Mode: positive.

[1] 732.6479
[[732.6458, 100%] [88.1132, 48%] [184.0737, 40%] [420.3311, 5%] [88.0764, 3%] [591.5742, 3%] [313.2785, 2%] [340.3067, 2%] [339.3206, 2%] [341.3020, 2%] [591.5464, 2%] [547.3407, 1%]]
Low-mass fragments fit 88.1132 C5H14N+, 88.0764 C4H10NO+. RT = 8.1 min

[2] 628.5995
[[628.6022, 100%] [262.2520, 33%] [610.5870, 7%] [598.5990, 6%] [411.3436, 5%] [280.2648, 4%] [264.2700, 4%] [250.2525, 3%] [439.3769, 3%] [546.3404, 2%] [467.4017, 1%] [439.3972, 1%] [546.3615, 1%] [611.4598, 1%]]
Tentatively the lipid Cer 42:3;O2 (C42H79NO3, [M+H-H2O]+). A better scan would help confirm this. RT = 8.1 min.
Fragment ions: m/z 628.6022 C42H78NO2+ (precursor); m/z 280.2648 C18H34NO+; m/z 264.2700 C18H34N+; m/z 262.2520 C18H32N+; m/z 250.2525 C17H32N+

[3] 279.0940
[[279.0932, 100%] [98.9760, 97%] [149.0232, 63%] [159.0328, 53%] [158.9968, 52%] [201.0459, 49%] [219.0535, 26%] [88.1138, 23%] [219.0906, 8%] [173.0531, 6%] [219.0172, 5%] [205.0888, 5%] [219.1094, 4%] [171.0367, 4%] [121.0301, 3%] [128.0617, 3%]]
The ion is C18H16OP+. Much of the strong signal is not assigned to this ion. RT = 8.1 min

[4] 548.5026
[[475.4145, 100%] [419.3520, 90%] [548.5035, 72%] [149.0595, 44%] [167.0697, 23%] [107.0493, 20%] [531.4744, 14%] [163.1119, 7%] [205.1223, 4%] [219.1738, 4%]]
[M+NH4]+ of C35H62O3; probably Irganox 1076, CCCCCCCCCCCCCCCCCCOC(=O)CCc1cc(C(C)(C)C)c(O)c(C(C)(C)C)c1 or a near isomer. RT = 8.1 min.
Ranked candidates for C35H62O3 [M+NH4]+: Irganox 1076, CCCCCCCCCCCCCCCCCCOC(=O)CCc1cc(C(C)(C)C)c(O)c(C(C)(C)C)c1: 0.39; octadecyl 3-(2,3-ditert-butyl-4-hydroxyphenyl)propanoate, CCCCCCCCCCCCCCCCCCOC(=O)CCc1ccc(O)c(C(C)(C)C)c1C(C)(C)C: 0.03; not listed: 0.58
Fragment ions: m/z 548.5035 C35H66NO3+ (precursor); m/z 475.4145 C31H55O3+ (loss of C4H11N); m/z 419.3520 C27H47O3+; m/z 205.1223 C13H17O2+; m/z 167.0697 C9H11O3+; m/z 163.1119 C11H15O+; m/z 149.0595 C9H9O2+; m/z 107.0493 C7H7O+

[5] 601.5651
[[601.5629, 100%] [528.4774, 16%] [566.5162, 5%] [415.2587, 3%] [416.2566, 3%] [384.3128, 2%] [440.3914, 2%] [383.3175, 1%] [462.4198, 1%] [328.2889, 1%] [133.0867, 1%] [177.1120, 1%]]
Candidate ion formulas, none certain: C39H73N2O2+ (48% of fragment height). RT = 8.2 min

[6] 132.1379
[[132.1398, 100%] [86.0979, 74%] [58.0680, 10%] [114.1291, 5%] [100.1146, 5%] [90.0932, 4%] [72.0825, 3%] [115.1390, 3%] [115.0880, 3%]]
The ion is C7H18NO+. A better scan would help confirm this. RT = 8.2 min

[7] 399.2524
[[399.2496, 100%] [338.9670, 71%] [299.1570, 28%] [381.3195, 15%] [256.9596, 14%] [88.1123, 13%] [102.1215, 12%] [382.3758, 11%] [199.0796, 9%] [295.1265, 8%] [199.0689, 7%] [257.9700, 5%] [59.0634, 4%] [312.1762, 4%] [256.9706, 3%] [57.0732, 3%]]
Ion formula probably C18H40O7P+. RT = 8.4 min

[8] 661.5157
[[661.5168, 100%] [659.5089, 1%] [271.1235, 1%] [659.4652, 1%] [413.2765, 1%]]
The ion is C39H74KO5+. This ion alone may not settle the call. RT = 8.4 min

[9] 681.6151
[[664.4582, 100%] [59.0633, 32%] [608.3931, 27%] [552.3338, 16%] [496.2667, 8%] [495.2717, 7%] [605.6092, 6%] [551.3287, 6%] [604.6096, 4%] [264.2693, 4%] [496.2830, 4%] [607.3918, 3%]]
The ion is C41H81N2O5+. This ion alone may not settle the call. RT = 8.4 min

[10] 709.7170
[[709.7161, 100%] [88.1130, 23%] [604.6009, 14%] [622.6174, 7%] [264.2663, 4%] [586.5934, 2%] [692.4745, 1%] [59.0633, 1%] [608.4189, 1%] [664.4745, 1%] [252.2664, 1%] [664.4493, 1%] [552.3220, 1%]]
Low-mass fragments fit 88.1130 C5H14N+. Candidate ion formulas, none certain: C45H93N2O3+ (35% of fragment height). RT = 8.5 min

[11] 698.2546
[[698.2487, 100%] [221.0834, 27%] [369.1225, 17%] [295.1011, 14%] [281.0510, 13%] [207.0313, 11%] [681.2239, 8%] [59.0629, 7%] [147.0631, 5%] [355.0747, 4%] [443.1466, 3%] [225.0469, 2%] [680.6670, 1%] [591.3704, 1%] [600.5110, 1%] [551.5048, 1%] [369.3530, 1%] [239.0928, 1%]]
Likely siloxane background ion. RT = 8.7 min

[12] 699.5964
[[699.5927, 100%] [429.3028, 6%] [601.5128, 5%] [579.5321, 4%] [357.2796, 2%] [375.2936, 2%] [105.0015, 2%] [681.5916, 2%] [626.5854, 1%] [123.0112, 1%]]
Likely inorganic or metal-containing ion. RT = 9.0 min

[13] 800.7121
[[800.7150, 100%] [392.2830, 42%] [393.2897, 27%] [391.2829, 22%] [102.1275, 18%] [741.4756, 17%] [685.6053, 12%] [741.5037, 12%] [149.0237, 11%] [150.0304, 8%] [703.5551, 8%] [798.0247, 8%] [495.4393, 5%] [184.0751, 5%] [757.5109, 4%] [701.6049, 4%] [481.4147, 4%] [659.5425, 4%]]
Ion formula probably C51H94NO5+. RT = 9.1 min.
Fragment ions: m/z 800.7150 C51H94NO5+ (precursor); m/z 701.6049 C45H81O5+ (loss of C6H13N); m/z 685.6053 C44H79NO4+•; m/z 495.4393 C31H59O4+; m/z 393.2897 C23H39NO4+•; m/z 391.2829 C24H39O4+; m/z 184.0751 C12H10NO+; m/z 150.0304 C8H6O3+•; m/z 149.0237 C8H5O3+

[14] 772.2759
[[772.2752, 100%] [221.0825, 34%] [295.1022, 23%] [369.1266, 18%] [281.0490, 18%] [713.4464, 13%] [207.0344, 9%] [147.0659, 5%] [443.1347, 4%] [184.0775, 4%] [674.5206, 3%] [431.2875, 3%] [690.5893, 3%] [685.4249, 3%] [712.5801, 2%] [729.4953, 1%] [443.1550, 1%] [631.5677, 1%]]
Likely siloxane background ion. RT = 9.1 min

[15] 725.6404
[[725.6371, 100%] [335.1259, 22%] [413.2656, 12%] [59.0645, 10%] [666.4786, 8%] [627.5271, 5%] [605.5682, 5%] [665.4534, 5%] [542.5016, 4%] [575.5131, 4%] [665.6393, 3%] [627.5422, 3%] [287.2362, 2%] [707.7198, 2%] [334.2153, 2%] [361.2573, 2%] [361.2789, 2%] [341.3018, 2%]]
The ion is C43H85N2O6+. This ion alone may not settle the call. RT = 9.1 min

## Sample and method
Run type: pooled QC
Data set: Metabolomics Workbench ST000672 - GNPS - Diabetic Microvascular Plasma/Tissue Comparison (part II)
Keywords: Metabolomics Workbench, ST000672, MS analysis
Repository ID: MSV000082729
